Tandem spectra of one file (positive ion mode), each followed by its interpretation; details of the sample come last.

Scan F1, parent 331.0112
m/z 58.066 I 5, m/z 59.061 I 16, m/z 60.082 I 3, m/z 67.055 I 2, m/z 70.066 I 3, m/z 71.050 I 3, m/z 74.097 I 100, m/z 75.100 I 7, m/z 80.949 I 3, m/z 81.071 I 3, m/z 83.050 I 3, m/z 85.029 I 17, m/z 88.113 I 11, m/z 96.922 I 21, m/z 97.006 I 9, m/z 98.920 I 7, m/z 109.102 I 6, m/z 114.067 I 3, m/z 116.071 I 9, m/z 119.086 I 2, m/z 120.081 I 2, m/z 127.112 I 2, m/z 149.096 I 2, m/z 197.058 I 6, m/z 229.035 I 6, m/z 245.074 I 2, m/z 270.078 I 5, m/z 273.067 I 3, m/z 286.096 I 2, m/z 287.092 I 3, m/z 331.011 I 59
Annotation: Low-mass fragments fit 116.071 C5H10NO2+, 109.102 C8H13+, 88.113 C5H14N+, 85.029 C4H5O2+, 74.097 C4H12N+, 59.061 C2H7N2+. No confident formula. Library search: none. Observed at 0.7 min.

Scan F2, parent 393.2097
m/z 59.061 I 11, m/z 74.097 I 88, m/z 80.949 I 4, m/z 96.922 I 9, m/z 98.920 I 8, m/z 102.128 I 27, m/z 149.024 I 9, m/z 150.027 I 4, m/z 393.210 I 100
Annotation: Low-mass fragments fit 102.128 C6H16N+, 74.097 C4H12N+, 59.061 C2H7N2+. Candidate ion formulas, none certain: C14H29N6O7+ (74% of fragment height). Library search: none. Observed at 0.7 min.

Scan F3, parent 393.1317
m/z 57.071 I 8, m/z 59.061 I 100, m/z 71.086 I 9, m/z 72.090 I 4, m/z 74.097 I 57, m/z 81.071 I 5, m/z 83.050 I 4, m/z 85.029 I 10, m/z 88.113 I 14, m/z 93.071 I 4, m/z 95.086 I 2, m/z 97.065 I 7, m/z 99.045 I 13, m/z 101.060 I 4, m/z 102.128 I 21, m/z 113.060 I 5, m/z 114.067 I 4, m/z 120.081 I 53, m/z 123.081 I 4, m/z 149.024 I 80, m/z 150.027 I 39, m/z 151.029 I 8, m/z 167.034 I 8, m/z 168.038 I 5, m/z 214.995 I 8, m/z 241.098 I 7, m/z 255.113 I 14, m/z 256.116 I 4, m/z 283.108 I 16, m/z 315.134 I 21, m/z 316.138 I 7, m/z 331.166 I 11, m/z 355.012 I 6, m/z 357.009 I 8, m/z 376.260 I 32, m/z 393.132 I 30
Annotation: Low-mass fragments fit 120.081 C8H10N+, 102.128 C6H16N+, 88.113 C5H14N+, 85.029 C4H5O2+, 74.097 C4H12N+, 71.086 C5H11+, 59.061 C2H7N2+, 57.071 C4H9+. Candidate ion formulas, none certain: C15H25N2O8S+ (84% of fragment height). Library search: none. Observed at 0.8 min.

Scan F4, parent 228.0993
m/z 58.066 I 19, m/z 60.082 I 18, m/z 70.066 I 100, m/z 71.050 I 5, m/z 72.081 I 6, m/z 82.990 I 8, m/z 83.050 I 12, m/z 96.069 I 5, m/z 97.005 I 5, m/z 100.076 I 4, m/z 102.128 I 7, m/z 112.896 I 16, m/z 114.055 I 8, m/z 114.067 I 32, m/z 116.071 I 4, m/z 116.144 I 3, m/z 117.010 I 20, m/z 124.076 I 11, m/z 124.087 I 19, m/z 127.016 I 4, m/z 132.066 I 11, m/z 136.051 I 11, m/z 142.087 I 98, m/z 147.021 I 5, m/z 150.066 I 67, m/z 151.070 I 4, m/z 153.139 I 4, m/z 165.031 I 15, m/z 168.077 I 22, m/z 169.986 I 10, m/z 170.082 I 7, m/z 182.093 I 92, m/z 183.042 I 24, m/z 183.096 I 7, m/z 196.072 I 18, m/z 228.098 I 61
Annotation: C9H14N3O4+; most likely C9H13N3O4 as [M+H]+. No structure assigned. (p = 0.82). Observed at 0.7 min.
Annotated peaks: 228.098 C9H14N3O4+ precursor | 196.072 C8H10N3O3+ (CH4O lost) | 183.042 C7H7N2O4+ (C2H7N lost) | 182.093 C8H12N3O2+ (CH2O2 lost) | 168.077 C7H10N3O2+ (C2H4O2 lost) | 150.066 C7H8N3O+ (C2H6O3 lost) | 142.087 C7H12NO2+ (C2H2N2O2 lost) | 136.051 C6H6N3O+ (C3H8O3 lost) | 132.066 C5H10NO3+ (C4H4N2O lost) | 124.087 C6H10N3+ | 124.076 C7H10NO+ | 114.067 C4H8N3O+ | 114.055 C5H8NO2+ | 100.076 C5H10NO+ | 83.050 C5H7O+ | 72.081 C4H10N+ | 71.050 C4H7O+ | 70.066 C4H8N+ | 60.082 C3H10N+ | 58.066 C3H8N+

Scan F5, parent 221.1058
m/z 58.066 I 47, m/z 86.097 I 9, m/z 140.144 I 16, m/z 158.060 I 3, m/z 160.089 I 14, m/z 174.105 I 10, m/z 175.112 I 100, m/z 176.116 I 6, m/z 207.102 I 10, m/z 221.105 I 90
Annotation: Low-mass fragments fit 140.144 C9H18N+, 86.097 C5H12N+, 58.066 C3H8N+. No confident formula. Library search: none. Observed at 0.8 min.

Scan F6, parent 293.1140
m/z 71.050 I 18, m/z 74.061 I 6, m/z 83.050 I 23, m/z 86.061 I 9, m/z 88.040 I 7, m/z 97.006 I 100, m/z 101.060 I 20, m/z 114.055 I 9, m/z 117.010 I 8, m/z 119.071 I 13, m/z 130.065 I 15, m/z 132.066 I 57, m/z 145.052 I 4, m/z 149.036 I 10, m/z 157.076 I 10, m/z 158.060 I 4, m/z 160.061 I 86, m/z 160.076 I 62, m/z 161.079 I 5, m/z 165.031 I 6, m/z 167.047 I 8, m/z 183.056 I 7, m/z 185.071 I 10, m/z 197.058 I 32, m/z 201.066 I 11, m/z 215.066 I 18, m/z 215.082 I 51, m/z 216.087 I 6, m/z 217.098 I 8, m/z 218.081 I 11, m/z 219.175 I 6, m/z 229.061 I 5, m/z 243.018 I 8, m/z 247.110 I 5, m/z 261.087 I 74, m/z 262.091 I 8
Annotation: Ion formula probably C14H22KO4+. Another ion of the same compound would help confirm this. Observed at 0.8 min.

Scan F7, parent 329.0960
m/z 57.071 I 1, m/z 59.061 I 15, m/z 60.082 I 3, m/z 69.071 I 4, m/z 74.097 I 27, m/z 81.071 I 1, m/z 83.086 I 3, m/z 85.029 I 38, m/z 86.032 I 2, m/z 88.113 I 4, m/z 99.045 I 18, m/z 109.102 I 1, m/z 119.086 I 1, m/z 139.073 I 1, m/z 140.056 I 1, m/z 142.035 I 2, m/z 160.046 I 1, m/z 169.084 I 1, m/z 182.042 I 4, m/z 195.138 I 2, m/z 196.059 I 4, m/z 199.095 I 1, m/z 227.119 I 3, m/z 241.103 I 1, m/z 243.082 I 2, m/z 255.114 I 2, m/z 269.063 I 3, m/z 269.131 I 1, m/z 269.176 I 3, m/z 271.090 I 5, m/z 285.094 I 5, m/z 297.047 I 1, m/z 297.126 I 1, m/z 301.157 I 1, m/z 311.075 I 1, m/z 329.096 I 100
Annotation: C11H18N2NaO8+; most likely C11H18N2O8 as [M+Na]+. No structure assigned. Another ion of the same compound would help confirm this. (p = 0.74). Observed at 0.8 min.
Annotated peaks: 329.096 C11H18N2NaO8+ precursor | 271.090 C9H16N2NaO6+ (C2H2O2 lost) | 269.063 C10H14NaO7+ (CH4N2O lost) | 243.082 C6H15N2O8+ (C5H3Na lost) | 196.059 C7H11NNaO4+ | 182.042 C6H9NNaO4+ | 142.035 C2H8NO6+ | 99.045 C5H7O2+ | 88.113 C5H14N+ | 85.029 C4H5O2+ | 83.086 C6H11+ | 74.097 C4H12N+ | 69.071 C5H9+ | 60.082 C3H10N+ | 59.061 C2H7N2+

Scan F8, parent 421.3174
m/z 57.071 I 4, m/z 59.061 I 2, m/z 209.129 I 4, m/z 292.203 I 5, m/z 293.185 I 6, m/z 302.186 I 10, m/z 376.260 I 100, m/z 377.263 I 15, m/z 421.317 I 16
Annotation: Neutral losses: C2H7N to 376.260. Candidate ion formulas, none certain: C23H41N4O3+ (63% of fragment height). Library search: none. Observed at 0.9 min.

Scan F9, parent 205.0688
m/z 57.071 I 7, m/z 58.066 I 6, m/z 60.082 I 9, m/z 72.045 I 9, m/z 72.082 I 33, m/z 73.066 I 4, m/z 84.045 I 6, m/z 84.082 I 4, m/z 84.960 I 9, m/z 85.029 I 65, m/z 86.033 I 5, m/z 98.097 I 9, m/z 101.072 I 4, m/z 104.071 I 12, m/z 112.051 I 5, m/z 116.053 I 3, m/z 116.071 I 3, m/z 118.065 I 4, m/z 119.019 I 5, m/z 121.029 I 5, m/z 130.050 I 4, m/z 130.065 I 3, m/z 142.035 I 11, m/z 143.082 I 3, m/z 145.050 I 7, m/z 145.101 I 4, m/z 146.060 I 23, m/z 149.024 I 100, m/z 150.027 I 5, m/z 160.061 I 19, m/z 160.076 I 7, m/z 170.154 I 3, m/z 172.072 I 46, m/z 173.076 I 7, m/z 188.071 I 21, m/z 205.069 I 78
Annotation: Ion formula probably C6H14NaO6+. Observed at 0.8 min.

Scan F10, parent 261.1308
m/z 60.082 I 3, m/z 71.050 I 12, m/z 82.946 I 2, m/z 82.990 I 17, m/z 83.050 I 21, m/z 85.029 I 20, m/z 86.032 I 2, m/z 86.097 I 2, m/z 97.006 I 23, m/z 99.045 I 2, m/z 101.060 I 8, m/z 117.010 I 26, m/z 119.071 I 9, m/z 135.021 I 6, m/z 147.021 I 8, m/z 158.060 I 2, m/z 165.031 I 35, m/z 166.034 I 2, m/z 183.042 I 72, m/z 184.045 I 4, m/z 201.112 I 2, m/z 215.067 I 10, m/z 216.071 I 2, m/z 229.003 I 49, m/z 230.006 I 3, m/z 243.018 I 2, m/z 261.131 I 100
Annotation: Low-mass fragments fit 119.071 C5H11O3+, 83.050 C5H7O+, 71.050 C4H7O+. No confident formula. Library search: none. Observed at 0.7 min.

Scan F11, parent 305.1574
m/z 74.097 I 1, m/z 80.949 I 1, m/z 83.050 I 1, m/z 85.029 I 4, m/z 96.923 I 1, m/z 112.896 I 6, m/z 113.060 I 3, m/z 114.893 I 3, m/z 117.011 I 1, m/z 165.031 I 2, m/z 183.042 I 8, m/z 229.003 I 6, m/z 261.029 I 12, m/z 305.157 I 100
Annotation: Low-mass fragments fit 85.029 C4H5O2+, 83.050 C5H7O+, 74.097 C4H12N+. No confident formula. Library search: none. Observed at 0.7 min.

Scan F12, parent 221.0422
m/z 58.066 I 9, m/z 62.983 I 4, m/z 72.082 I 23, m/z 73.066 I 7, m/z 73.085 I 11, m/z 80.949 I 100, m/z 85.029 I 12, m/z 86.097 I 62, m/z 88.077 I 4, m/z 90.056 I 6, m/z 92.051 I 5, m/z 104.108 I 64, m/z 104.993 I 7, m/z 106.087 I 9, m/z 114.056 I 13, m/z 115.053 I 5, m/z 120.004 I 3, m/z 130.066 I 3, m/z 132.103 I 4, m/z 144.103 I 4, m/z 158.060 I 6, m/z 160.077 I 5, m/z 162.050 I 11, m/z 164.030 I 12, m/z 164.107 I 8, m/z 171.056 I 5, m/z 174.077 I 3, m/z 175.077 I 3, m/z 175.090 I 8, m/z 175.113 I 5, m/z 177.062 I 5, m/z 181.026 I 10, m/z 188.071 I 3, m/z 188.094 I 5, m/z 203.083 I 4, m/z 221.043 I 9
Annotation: Low-mass fragments fit 90.056 C3H8NO2+, 85.029 C4H5O2+, 72.082 C4H10N+. No confident formula. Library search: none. Observed at 0.7 min.

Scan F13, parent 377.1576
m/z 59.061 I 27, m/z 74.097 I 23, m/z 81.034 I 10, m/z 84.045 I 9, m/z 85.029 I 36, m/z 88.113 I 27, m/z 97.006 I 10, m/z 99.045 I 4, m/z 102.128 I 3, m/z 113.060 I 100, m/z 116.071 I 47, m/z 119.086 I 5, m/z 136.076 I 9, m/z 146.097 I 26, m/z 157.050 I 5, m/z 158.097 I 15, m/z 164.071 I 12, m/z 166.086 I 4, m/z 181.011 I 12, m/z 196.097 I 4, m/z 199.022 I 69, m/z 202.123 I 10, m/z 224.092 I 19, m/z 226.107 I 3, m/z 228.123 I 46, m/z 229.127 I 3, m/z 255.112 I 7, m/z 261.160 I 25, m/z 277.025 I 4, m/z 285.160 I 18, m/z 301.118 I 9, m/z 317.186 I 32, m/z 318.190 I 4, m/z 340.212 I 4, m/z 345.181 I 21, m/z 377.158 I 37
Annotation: Ion formula probably C18H26NaO7+. Much of the strong signal is not assigned to this ion. Observed at 0.8 min.

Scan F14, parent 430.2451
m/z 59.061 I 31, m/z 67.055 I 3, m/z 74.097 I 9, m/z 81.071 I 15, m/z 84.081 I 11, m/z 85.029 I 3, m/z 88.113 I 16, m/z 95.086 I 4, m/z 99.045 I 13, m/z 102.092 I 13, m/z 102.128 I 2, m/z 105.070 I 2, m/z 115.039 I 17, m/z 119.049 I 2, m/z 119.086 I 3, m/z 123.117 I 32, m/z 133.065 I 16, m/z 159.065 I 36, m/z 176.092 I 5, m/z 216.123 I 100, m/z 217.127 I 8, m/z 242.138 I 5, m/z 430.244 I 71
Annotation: Likely COC(=O)CCC(=O)OCCN1C(C)(C)CC(OC(=O)CCC(=O)OC)CC1(C)C (C21H35NO8, [M+H]+). (p = 0.76). Observed at 0.8 min.
Annotated peaks: 430.244 C21H36NO8+ precursor | 216.123 C10H18NO4+ | 176.092 C7H14NO4+ | 159.065 C7H11O4+ (piece *CCOC(=O)CCC(=O)OC) | 133.065 C9H9O+ | 123.117 C9H15+ | 115.039 C5H7O3+ (piece *C(=O)CCC(=O)OC) | 102.092 C5H12NO+ | 99.045 C5H7O2+ | 88.113 C5H14N+ | 84.081 C5H10N+ tetrahydropyridinium (piperidine type) | 81.071 C6H9+ | 74.097 C4H12N+
Candidates for C21H35NO8 [M+H]+, with the chance of each: COC(=O)CCC(=O)OCCN1C(C)(C)CC(OC(=O)CCC(=O)OC)CC1(C)C: 76% | not listed: 24%

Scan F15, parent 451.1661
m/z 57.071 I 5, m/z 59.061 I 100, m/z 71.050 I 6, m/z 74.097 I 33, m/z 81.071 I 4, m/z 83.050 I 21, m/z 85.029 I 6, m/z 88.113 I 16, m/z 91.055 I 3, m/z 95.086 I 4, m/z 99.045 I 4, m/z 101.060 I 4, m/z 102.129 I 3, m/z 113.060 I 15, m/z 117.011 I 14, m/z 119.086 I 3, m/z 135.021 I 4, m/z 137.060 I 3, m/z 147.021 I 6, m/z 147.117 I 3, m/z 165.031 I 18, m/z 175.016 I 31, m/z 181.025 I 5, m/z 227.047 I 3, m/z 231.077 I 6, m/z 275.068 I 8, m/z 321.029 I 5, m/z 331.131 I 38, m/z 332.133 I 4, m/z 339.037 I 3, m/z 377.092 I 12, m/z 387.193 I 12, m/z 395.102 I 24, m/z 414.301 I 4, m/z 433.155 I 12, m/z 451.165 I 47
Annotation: Low-mass fragments fit 88.113 C5H14N+, 85.029 C4H5O2+, 83.050 C5H7O+, 74.097 C4H12N+, 71.050 C4H7O+, 59.061 C2H7N2+, 57.071 C4H9+. No confident formula. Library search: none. Observed at 0.8 min.

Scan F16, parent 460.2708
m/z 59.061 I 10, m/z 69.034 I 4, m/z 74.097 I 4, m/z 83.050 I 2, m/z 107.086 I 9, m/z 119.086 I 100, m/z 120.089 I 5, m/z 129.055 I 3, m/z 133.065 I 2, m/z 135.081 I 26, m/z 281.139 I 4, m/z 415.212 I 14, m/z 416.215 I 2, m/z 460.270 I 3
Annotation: Low-mass fragments fit 119.086 C9H11+, 107.086 C8H11+, 59.061 C2H7N2+. No confident formula. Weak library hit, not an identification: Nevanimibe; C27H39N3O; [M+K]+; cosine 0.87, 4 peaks. Observed at 0.8 min.

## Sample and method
Run type: pooled QC
Data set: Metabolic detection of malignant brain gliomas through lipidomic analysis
